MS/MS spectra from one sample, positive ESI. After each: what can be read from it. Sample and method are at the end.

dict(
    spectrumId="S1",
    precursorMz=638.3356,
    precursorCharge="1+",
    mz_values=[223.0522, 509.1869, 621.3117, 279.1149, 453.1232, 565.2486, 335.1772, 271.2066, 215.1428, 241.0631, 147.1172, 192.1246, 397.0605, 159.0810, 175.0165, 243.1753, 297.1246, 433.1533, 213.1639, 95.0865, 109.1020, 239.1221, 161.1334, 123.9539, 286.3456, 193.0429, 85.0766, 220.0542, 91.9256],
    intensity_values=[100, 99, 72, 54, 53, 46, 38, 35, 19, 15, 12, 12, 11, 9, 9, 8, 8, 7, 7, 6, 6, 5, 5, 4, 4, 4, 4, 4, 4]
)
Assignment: [M+NH4]+ of C33H50O7P2; best candidate, uncertain: CC(C)(C)c1ccc(OP2OCC3(CO2)COP(=O)(Oc2ccc(C(C)(C)C)cc2C(C)(C)C)OC3)c(C(C)(C)C)c1. Retention time: 651 s.
Peak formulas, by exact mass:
621.3117: C33H51O7P2+ (NH3 lost)
565.2486: C29H43O7P2+ (C4H11N lost)
509.1869: C25H35O7P2+ (C8H19N lost)
453.1232: C21H27O7P2+ (C12H27N lost)
397.0605: C17H19O7P2+
279.1149: C15H20O3P+
271.2066: C19H27O+
243.1753: C17H23O+
241.0631: C11H14O4P+
223.0522: C11H12O3P+
213.1639: C16H21+
192.1246: C8H18NO4+
175.0165: C6H8O4P+
161.1334: C12H17+
159.0810: C11H11O+
147.1172: C11H15+
109.1020: C8H13+
95.0865: C7H11+
Ranked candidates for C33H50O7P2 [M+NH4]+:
53% CC(C)(C)c1ccc(OP2OCC3(CO2)COP(=O)(Oc2ccc(C(C)(C)C)cc2C(C)(C)C)OC3)c(C(C)(C)C)c1
47% not listed

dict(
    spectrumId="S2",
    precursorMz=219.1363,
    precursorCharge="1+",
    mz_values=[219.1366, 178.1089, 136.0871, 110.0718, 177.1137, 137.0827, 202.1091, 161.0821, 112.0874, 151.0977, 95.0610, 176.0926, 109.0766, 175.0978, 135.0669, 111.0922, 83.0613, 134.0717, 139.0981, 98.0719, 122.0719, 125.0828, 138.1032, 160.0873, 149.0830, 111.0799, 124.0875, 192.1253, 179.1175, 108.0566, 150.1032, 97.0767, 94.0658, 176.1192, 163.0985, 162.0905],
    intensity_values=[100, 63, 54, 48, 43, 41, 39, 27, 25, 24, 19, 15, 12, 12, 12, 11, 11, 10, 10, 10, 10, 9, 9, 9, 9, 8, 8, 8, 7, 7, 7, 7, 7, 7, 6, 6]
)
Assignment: Best ion formula, uncertain: C10H15N6+. Retention time: 663 s.
Peak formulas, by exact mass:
219.1366: precursor
202.1091: C10H12N5+ (NH3 lost)
192.1253: C9H14N5+ (HCN lost)
178.1089: C8H12N5+ (C2H3N lost)
175.0978: C9H11N4+ (CH4N2 lost)
163.0985: C8H11N4+ (C2H4N2 lost)
161.0821: C8H9N4+ (C2H6N2 lost)
160.0873: C9H10N3+ (CH5N3 lost)
151.0977: C7H11N4+ (C3H4N2 lost)
150.1032: C8H12N3+ (C2H3N3 lost)
149.0830: C7H9N4+ (C3H6N2 lost)
139.0981: C6H11N4+ (C4H4N2 lost)
138.1032: C7H12N3+ (C3H3N3 lost)
137.0827: C6H9N4+ (C4H6N2 lost)
136.0871: C7H10N3+ (C3H5N3 lost)
135.0669: C6H7N4+ (C4H8N2 lost)
134.0717: C7H8N3+ (C3H7N3 lost)
125.0828: C5H9N4+ (C5H6N2 lost)
124.0875: C6H10N3+ (C4H5N3 lost)
122.0719: C6H8N3+ (C4H7N3 lost)
112.0874: C5H10N3+ (C5H5N3 lost)
111.0922: C6H11N2+ (C4H4N4 lost)
110.0718: C5H8N3+ (C5H7N3 lost)
109.0766: C6H9N2+ (C4H6N4 lost)
108.0566: C5H6N3+ (C5H9N3 lost)
98.0719: C4H8N3+ (C6H7N3 lost)
97.0767: C5H9N2+ (C5H6N4 lost)
95.0610: C5H7N2+ (C5H8N4 lost)
94.0658: C6H8N+ (C4H7N5 lost)
83.0613: C4H7N2+ (C6H8N4 lost)

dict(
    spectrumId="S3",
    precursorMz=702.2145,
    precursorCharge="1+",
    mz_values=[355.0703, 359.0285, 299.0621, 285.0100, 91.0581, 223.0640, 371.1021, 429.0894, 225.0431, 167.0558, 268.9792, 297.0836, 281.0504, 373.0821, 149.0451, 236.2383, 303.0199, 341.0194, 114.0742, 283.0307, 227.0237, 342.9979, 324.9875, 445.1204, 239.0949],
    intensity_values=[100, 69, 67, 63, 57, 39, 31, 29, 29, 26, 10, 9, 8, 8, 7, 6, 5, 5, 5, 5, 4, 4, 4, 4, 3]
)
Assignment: Likely siloxane background ion. Retention time: 661 s.

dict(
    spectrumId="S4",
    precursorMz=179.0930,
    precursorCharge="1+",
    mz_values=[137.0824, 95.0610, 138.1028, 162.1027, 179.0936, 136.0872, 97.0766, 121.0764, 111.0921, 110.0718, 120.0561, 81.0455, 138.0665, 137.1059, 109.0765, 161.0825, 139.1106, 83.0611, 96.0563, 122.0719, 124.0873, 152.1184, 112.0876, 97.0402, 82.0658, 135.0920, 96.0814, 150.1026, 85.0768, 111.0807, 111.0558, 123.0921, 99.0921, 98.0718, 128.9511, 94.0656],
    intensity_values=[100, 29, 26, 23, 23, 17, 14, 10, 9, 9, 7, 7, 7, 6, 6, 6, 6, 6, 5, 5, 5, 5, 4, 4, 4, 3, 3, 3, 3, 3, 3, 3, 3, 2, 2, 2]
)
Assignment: C8H11N4O+; most likely C8H10N4O as [M+H]+. No structure assigned. Retention time: 661 s.
Peak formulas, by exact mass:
179.0936: precursor
161.0825: C8H9N4+ (H2O lost)
138.0665: C6H8N3O+ (C2H3N lost)
137.0824: C6H9N4+ (C2H2O lost)
136.0872: C7H10N3+ (HNCO lost)
124.0873: C6H10N3+ (C2HNO lost)
122.0719: C6H8N3+ (C2H3NO lost)
121.0764: C7H9N2+ (CH2N2O lost)
120.0561: C6H6N3+ (C2H5NO lost)
112.0876: C5H10N3+ (C3HNO lost)
111.0921: C6H11N2+ (C2N2O lost)
110.0718: C5H8N3+ (C3H3NO lost)
109.0765: C6H9N2+ (C2H2N2O lost)
97.0766: C5H9N2+ (C3H2N2O lost)
97.0402: C4H5N2O+ (C4H6N2 lost)
96.0563: C4H6N3+ (C4H5NO lost)
95.0610: C5H7N2+ (C3H4N2O lost)
83.0611: C4H7N2+ (C4H4N2O lost)
81.0455: C4H5N2+ (C4H6N2O lost)

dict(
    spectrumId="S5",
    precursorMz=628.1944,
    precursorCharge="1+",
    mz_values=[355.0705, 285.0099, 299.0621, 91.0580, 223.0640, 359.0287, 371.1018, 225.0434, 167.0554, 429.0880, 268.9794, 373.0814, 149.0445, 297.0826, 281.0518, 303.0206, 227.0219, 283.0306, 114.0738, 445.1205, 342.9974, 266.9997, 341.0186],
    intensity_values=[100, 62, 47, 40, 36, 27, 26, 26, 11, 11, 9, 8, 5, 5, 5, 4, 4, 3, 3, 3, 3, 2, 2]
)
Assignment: Likely siloxane background ion. Retention time: 649 s.

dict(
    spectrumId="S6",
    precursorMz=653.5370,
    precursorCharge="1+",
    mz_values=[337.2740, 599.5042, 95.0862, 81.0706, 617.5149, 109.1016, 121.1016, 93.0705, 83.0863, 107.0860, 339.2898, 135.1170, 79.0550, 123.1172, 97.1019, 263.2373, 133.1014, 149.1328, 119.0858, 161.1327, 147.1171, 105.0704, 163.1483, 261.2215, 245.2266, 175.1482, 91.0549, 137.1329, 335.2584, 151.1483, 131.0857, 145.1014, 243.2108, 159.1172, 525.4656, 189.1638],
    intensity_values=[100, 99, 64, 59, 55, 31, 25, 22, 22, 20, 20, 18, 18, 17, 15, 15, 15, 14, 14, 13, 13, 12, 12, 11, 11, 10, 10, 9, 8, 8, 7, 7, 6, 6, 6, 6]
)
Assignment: Best ion formula, uncertain: C39H73O7+. Retention time: 657 s.
Peak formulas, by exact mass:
617.5149: C39H69O5+ (2 H2O lost)
599.5042: C39H67O4+ (3 H2O lost)
339.2898: C21H39O3+
337.2740: C21H37O3+
335.2584: C21H35O3+
263.2373: C18H31O+
261.2215: C18H29O+
245.2266: C18H29+
243.2108: C18H27+
189.1638: C14H21+
175.1482: C13H19+
163.1483: C12H19+
161.1327: C12H17+
159.1172: C12H15+
151.1483: C11H19+
149.1328: C11H17+
147.1171: C11H15+
145.1014: C11H13+
137.1329: C10H17+
135.1170: C10H15+
133.1014: C10H13+
131.0857: C10H11+
123.1172: C9H15+
121.1016: C9H13+
119.0858: C9H11+
109.1016: C8H13+
107.0860: C8H11+
105.0704: C8H9+
97.1019: C7H13+
95.0862: C7H11+
93.0705: C7H9+
91.0549: C7H7+
83.0863: C6H11+
81.0706: C6H9+
79.0550: C6H7+

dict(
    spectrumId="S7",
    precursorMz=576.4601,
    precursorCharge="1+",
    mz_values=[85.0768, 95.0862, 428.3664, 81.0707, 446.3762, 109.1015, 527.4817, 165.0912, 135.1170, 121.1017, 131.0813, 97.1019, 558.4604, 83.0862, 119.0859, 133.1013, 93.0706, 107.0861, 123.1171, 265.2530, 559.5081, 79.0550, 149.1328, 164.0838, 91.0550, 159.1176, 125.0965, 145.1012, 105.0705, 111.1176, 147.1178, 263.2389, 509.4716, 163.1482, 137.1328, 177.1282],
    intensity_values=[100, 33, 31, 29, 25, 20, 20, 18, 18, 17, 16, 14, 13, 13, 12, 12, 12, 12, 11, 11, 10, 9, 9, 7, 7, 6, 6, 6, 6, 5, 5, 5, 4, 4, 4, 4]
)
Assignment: Fragments with one fitting formula: 159.1176 C12H15+, 149.1328 C11H17+, 145.1012 C11H13+, 135.1170 C10H15+, 133.1013 C10H13+, 131.0813 C5H11N2O2+, 125.0965 C8H13O+, 123.1171 C9H15+, 121.1017 C9H13+, 119.0859 C9H11+, 109.1015 C8H13+, 107.0861 C8H11+, 105.0705 C8H9+, 97.1019 C7H13+, 95.0862 C7H11+, 93.0706 C7H9+, 91.0550 C7H7+, 85.0768 C4H9N2+, 83.0862 C6H11+, 81.0707 C6H9+, 79.0550 C6H7+. Retention time: 657 s.

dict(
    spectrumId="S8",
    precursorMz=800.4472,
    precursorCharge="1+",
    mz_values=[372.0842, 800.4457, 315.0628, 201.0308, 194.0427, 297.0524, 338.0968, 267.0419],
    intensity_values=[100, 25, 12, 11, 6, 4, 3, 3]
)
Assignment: Best ion formula, uncertain: C41H67N3NaO9S+. Retention time: 648 s.
Peak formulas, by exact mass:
800.4457: precursor
194.0427: C7H9NNaO4+
Ranked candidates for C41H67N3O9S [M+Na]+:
14% CC(=O)NC(CCC(=O)NC(CSCc1c(O)c(C)c(C)c2c1CCC(C)(CCCC(C)CCCC(C)CCCC(C)C)O2)C(=O)NCC(=O)O)C(=O)O (in silico)
86% not listed

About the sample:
Sample origin: Mus musculus
MS platform: Q Exactive
Preparation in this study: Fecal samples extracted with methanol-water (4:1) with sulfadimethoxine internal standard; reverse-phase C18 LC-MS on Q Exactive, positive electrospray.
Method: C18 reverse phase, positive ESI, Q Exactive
Material: feces
Health: healthy
Extract: methanol-water (4:1)
Data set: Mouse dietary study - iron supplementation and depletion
